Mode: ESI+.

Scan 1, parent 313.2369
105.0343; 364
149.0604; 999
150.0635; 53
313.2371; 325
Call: Candidate ion formulas, none certain: C18H33O4+ (score 0.76, explains 84%). The first would be C18H32O4 as [M+H]+. Assuming C18H33O4+: peaks explained: 149.0604 C9H9O2+, 105.0343 C7H5O+. RT = 6.2 min

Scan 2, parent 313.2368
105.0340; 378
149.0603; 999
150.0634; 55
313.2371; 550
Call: Candidate ion formulas, none certain: C18H33O4+ (score 0.61, explains 81%). The first would be C18H32O4 as [M+H]+. Assuming C18H33O4+: fragment formulas: 149.0603 C9H9O2+, 105.0340 C7H5O+. RT = 6.3 min

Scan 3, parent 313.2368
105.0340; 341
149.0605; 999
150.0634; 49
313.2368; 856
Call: Candidate ion formulas, none certain: C18H33O4+ (score 0.77, explains 86%). The first would be C18H32O4 as [M+H]+. Assuming C18H33O4+: main product ions: 149.0605 C9H9O2+, 105.0340 C7H5O+. RT = 6.3 min

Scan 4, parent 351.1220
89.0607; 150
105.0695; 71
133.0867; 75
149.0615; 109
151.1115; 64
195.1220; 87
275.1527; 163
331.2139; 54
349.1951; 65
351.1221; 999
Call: The ion is C21H19O5+. A better scan would help confirm this. RT = 6.3 min

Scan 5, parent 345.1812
105.0339; 999 [C7H5O+]
106.0370; 101
163.0747; 838
164.0799; 145
197.0090; 50
233.0554; 70 [C7H15NaO5P+]
289.1186; 203 [C11H23NaO5P+ (C4H8 lost)]
345.1839; 254 [C15H31NaO5P+ (precursor)]
Call: C15H31NaO5P+; most likely C15H31O5P as [M+Na]+. No structure assigned. Class: Organic phosphonic acids and derivatives. A better scan would help confirm this. Estimated probability 0.72. RT = 6.5 min.
Ranked candidates for C15H31O5P [M+Na]+: butyl 3-dibutoxyphosphorylpropanoate, CCCCOC(=O)CCP(=O)(OCCCC)OCCCC 33% | butyl 2-dibutoxyphosphorylpropanoate, CCCCOC(=O)C(C)P(=O)(OCCCC)OCCCC 5% | other 62%

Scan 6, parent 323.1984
109.0048; 108 [C2H6O3P+]
136.9998; 999 [C3H6O4P+]
155.0107; 139 [C3H8O5P+]
167.0849; 78
195.0803; 42 [C7H16O4P+]
211.0736; 44 [C7H16O5P+]
223.0731; 70 [C8H16O5P+]
Call: [M+H]+ of C15H31O5P, probably butyl 3-dibutoxyphosphorylpropanoate, CCCCOC(=O)CCP(=O)(OCCCC)OCCCC. Class: Organic phosphonic acids and derivatives. Estimated probability 0.70. RT = 6.5 min.
Ranked candidates for C15H31O5P [M+H]+: butyl 3-dibutoxyphosphorylpropanoate, CCCCOC(=O)CCP(=O)(OCCCC)OCCCC 70% | other 30%

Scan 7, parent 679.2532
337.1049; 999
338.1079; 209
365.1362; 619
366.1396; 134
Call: Ion formula probably C38H40NaO10+. Another ion of the same compound would help confirm this. Estimated probability 0.62. RT = 6.6 min

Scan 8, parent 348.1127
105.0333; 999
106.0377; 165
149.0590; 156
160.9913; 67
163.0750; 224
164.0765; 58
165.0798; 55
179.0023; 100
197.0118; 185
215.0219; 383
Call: Unassigned. RT = 6.6 min

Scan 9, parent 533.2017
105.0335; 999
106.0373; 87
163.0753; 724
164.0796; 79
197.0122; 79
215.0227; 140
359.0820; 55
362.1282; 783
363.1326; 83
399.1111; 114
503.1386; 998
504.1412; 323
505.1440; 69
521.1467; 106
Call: Ion formula probably C26H26FN8O4+. This spectrum alone may not be enough to confirm it. Estimated probability 0.75. RT = 6.6 min.
Ranked candidates for C26H25FN8O4 [M+H]+: C#CCN(Cc1cc2c(=O)[nH]c(C)nc2cc1C)c1ccc(C(=O)NC(CCc2nn[nH]n2)C(=O)O)c(F)c1 57% | other 43%

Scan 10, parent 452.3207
89.0597; 300 [C4H9O2+]
105.0316; 267
145.1233; 248 [C8H17O2+]
149.0591; 220 [C9H9O2+]
155.0693; 999 [C8H11O3+]
157.0859; 278 [C8H13O3+]
163.0273; 238
163.1318; 360 [C8H19O3+]
173.0788; 231
181.0381; 228
215.0226; 214
217.1071; 203 [C10H17O5+]
295.0727; 749
317.1969; 229
Call: [M+NH4]+ of C22H42O8; best candidate, uncertain: Bis[2-(2-butoxyethoxy)ethyl] hexandioate, CCCCOCCOCCOC(=O)CCCCC(=O)OCCOCCOCCCC. Estimated probability 0.63. RT = 6.7 min.
Ranked candidates for C22H42O8 [M+NH4]+: Bis[2-(2-butoxyethoxy)ethyl] hexandioate, CCCCOCCOCCOC(=O)CCCCC(=O)OCCOCCOCCCC 63% | bis[2-[2-(2-methylpropoxy)ethoxy]ethyl] hexanedioate, CC(C)COCCOCCOC(=O)CCCCC(=O)OCCOCCOCC(C)C 5% | other 32%

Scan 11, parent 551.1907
105.0333; 124 [C7H5O+]
149.0593; 999 [C9H9O2+]
150.0631; 96
193.0853; 66 [C11H13O3+]
Call: The ion is C30H31O10+. A better scan would help confirm this. Estimated probability 0.97. RT = 6.7 min

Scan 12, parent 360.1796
105.0334; 941 [C7H5O+]
106.0369; 63
163.0749; 999 [C10H11O2+]
164.0783; 85
179.0014; 41
197.0118; 68
215.0220; 121
Call: [M+NH4]+ of C20H22O5; best candidate, uncertain: Di(propylene glycol) dibenzoate, CC(COCC(C)OC(=O)c1ccccc1)OC(=O)c1ccccc1. Class: Benzene and substituted derivatives. Estimated probability 0.62. RT = 6.7 min.
Ranked candidates for C20H22O5 [M+NH4]+: Di(propylene glycol) dibenzoate, CC(COCC(C)OC(=O)c1ccccc1)OC(=O)c1ccccc1 62% | 2-(2-benzoyloxypropoxy)propyl benzoate, CC(COC(=O)c1ccccc1)OCC(C)OC(=O)c1ccccc1 14% | 2-(1-benzoyloxypropan-2-yloxy)propyl benzoate, CC(COC(=O)c1ccccc1)OC(C)COC(=O)c1ccccc1 6% | 3-(3-benzoyloxypropoxy)propyl benzoate, O=C(OCCCOCCCOC(=O)c1ccccc1)c1ccccc1 4% | other 14%

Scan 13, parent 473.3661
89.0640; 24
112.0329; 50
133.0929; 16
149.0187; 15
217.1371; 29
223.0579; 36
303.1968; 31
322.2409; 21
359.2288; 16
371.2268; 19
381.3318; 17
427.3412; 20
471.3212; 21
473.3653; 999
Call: Ion formula probably C30H49O4+. A better scan would help confirm this. RT = 7.1 min

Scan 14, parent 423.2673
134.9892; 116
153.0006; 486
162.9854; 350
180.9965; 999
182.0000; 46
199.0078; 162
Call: Candidate ion formulas, none certain: C23H39N2O3S+ (score 0.19, explains 87%). RT = 7.5 min

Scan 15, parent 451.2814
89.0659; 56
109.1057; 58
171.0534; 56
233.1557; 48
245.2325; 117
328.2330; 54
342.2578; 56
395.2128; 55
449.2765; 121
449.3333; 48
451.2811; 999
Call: Ion formula probably C27H40NaO4+. Another ion of the same compound would help confirm this. RT = 7.9 min

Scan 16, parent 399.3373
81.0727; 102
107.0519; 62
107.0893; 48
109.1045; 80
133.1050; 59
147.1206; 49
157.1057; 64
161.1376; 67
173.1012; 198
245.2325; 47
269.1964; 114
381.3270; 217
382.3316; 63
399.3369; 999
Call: Neutral losses: H2O to 381.3270. RT = 8.2 min

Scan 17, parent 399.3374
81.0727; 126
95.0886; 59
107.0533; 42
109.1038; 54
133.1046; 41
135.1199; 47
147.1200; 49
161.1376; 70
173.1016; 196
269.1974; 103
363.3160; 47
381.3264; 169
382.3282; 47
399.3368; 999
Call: Neutral losses: H2O to 381.3264, 2 H2O to 363.3160. RT = 8.2 min

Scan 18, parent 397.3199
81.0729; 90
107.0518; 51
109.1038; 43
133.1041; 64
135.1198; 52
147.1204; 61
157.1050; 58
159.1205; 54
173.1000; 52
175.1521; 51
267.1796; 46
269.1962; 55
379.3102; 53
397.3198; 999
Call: Neutral losses: H2O to 379.3102. RT = 8.5 min

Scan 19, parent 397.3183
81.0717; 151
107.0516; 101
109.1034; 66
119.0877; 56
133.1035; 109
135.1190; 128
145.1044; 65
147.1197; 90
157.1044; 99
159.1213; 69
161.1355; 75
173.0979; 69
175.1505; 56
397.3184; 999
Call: Small ions: 81.0717 C6H9+. RT = 8.6 min

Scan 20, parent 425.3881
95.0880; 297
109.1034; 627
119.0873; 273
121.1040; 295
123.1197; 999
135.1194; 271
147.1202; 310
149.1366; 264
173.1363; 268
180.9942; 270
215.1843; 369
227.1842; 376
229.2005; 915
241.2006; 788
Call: Unassigned. RT = 8.6 min

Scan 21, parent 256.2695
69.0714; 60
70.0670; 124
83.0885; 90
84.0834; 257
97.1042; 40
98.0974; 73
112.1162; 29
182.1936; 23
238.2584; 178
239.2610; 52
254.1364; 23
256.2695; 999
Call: Neutral losses: H2O to 238.2584. RT = 8.7 min

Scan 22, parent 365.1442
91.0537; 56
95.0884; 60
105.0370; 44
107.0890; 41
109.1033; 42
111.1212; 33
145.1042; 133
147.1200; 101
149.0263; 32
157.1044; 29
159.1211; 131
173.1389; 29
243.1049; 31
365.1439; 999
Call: Small ions: 109.1033 C8H13+. Candidate ion formulas, none certain: C20H21N4OS+ (score 0.30, explains 76%). RT = 8.8 min

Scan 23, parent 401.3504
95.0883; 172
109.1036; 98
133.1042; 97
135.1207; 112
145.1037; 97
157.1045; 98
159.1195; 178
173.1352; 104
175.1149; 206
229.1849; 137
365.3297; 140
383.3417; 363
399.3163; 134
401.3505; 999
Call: Neutral losses: H2O to 383.3417, 2 H2O to 365.3297. RT = 8.9 min

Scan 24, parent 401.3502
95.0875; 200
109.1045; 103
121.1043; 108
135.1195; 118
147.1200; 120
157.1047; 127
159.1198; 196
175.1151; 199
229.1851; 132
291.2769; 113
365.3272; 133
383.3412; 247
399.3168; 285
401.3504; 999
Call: Neutral losses: H2O to 383.3412, 2 H2O to 365.3272. Small ions: 95.0875 C7H11+. RT = 9.0 min

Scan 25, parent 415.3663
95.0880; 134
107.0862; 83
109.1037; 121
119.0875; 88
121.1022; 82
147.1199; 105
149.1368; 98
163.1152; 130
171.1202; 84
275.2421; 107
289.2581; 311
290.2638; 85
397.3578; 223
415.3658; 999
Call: Neutral losses: H2O to 397.3578. Small ions: 121.1022 C9H13+. RT = 9.0 min

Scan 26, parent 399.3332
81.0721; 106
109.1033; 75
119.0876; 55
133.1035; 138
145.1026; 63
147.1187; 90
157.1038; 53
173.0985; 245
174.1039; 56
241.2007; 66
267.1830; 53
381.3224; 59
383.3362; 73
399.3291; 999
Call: Neutral losses: H2O to 381.3224. RT = 9.0 min

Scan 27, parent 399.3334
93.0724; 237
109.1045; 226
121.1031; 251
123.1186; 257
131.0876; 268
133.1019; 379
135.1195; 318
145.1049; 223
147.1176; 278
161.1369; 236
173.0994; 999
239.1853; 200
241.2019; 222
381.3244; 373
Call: Neutral losses: H2O to 381.3244. Small ions: 123.1186 C9H15+, 121.1031 C9H13+. RT = 9.0 min

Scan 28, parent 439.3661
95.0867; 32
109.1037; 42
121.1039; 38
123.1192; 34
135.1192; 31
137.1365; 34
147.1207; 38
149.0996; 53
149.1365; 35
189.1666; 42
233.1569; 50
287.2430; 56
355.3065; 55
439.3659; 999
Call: Small ions: 95.0867 C7H11+. RT = 9.1 min

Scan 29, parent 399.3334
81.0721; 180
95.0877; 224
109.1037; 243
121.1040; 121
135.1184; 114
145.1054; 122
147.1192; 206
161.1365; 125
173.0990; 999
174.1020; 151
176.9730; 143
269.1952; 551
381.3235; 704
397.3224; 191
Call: Neutral losses: H2O to 381.3235. Small ions: 135.1184 C10H15+. RT = 9.2 min

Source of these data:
Organism: Homo sapiens
Mass spectrometer: maXis
Preparation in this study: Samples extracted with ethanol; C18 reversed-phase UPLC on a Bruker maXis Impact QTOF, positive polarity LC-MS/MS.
Method: C18 RP-UPLC maXis Impact positive mode
Material: feces
Clinical group: healthy late preterm infant
Keywords: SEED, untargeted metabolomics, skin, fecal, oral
